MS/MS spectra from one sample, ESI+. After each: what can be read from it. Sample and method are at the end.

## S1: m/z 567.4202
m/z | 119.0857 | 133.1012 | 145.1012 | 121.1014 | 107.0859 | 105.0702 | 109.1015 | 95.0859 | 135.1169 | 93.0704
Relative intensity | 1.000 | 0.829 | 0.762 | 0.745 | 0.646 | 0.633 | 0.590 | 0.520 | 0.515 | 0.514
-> Ion C40H55O2+, likely [M+H]+ of C40H54O2; structure open. Likely class: Prenol lipids. Retention time: 5.8 min.
Chance of each structure for C40H54O2 [M+H]+: Diatoxanthin, CC(C#CC1=C(C)CC(O)CC1(C)C)=CC=CC(C)=CC=CC=C(C)C=CC=C(C)C=CC1=C(C)CC(O)CC1(C)C 0.11; none of these 0.89
Peak formulas, by exact mass: 93.0704 C7H9+; 95.0859 C7H11+; 105.0702 C8H9+; 107.0859 C8H11+; 109.1015 C8H13+; 119.0857 C9H11+; 121.1014 C9H13+; 133.1012 C10H13+; 135.1169 C10H15+; 145.1012 C11H13+

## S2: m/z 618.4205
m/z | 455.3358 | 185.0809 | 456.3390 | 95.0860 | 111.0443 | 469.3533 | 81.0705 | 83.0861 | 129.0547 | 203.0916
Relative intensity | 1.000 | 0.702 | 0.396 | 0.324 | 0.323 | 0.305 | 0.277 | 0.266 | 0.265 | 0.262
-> Best ion formula, uncertain: C32H60NO10+. Retention time: 5.8 min.
Peak formulas, by exact mass: 81.0705 C6H9+; 83.0861 C6H11+; 95.0860 C7H11+; 111.0443 C6H7O2+; 129.0547 C6H9O3+; 185.0809 C9H13O4+; 203.0916 C9H15O5+; 455.3358 C26H47O6+; 469.3533 C27H49O6+

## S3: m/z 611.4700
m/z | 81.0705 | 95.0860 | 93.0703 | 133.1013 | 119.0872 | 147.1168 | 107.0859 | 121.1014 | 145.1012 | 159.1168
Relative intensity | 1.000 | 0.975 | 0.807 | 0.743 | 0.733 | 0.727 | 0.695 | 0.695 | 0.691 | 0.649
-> Small ions: 159.1168 C12H15+, 147.1168 C11H15+, 145.1012 C11H13+, 133.1013 C10H13+, 121.1014 C9H13+, 107.0859 C8H11+, 95.0860 C7H11+, 93.0703 C7H9+, 81.0705 C6H9+. Formula: undetermined. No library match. Retention time: 5.8 min.

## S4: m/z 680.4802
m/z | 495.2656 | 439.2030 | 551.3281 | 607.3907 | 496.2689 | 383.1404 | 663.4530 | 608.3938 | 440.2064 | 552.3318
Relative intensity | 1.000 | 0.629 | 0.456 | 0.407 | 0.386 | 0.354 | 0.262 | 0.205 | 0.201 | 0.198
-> Likely Tris(2,4-di-tert-butylphenyl)phosphate, CC(C)(C)c1ccc(OP(=O)(Oc2ccc(C(C)(C)C)cc2C(C)(C)C)Oc2ccc(C(C)(C)C)cc2C(C)(C)C)c(C(C)(C)C)c1 (C42H63O4P, [M+NH4]+). Likely class: Organic phosphoric acids and derivatives. Retention time: 5.9 min.
Chance of each structure for C42H63O4P [M+NH4]+: Tris(2,4-di-tert-butylphenyl)phosphate, CC(C)(C)c1ccc(OP(=O)(Oc2ccc(C(C)(C)C)cc2C(C)(C)C)Oc2ccc(C(C)(C)C)cc2C(C)(C)C)c(C(C)(C)C)c1 0.86; none of these 0.14
Peak formulas, by exact mass: 383.1404 C22H24O4P+; 439.2030 C26H32O4P+; 495.2656 C30H40O4P+; 551.3281 C34H48O4P+; 607.3907 C38H56O4P+ (loss of C4H11N); 663.4530 C42H64O4P+ (loss of NH3)

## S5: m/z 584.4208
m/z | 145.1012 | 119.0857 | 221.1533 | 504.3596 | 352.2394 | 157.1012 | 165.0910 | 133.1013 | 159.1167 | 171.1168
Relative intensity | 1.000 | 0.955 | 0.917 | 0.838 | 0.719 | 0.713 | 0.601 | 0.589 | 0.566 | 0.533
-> Small ions: 171.1168 C13H15+, 159.1167 C12H15+, 157.1012 C12H13+, 145.1012 C11H13+, 133.1013 C10H13+, 119.0857 C9H11+. Formula: undetermined. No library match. Retention time: 5.9 min.

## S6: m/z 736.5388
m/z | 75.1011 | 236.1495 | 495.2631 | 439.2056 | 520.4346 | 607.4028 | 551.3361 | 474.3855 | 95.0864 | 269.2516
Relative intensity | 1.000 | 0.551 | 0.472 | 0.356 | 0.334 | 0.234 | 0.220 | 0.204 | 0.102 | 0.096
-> Small ions: 95.0864 C7H11+. Formula: undetermined. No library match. Retention time: 5.9 min.

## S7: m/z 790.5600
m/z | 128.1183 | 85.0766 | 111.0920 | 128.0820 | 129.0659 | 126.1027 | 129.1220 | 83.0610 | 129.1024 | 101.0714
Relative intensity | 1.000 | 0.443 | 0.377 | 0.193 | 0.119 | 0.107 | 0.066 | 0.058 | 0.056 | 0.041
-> Best ion formula, uncertain: C42H81NO10P+. This scan alone may not settle the call. Retention time: 5.9 min.

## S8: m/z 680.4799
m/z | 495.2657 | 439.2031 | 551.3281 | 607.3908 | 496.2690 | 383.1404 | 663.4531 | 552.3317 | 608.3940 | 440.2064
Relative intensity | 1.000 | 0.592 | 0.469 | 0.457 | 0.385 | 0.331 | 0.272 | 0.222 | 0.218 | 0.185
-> Likely Tris(2,4-di-tert-butylphenyl)phosphate, CC(C)(C)c1ccc(OP(=O)(Oc2ccc(C(C)(C)C)cc2C(C)(C)C)Oc2ccc(C(C)(C)C)cc2C(C)(C)C)c(C(C)(C)C)c1 (C42H63O4P, [M+NH4]+). Likely class: Organic phosphoric acids and derivatives. Retention time: 6.0 min.
Chance of each structure for C42H63O4P [M+NH4]+: Tris(2,4-di-tert-butylphenyl)phosphate, CC(C)(C)c1ccc(OP(=O)(Oc2ccc(C(C)(C)C)cc2C(C)(C)C)Oc2ccc(C(C)(C)C)cc2C(C)(C)C)c(C(C)(C)C)c1 0.86; none of these 0.14
Peak formulas, by exact mass: 383.1404 C22H24O4P+; 439.2031 C26H32O4P+; 495.2657 C30H40O4P+; 551.3281 C34H48O4P+; 607.3908 C38H56O4P+ (loss of C4H11N); 663.4531 C42H64O4P+ (loss of NH3)

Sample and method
Species: Zea mays
Mass spectrometer: Q-Exactive
Study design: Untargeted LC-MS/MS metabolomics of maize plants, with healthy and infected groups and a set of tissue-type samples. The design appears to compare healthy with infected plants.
Method: Q-Exactive LC-MS/MS
Health: healthy
Dataset: 3D-Maize I
Tags: Maize, Metabolomics, LC-MS/MS
MassIVE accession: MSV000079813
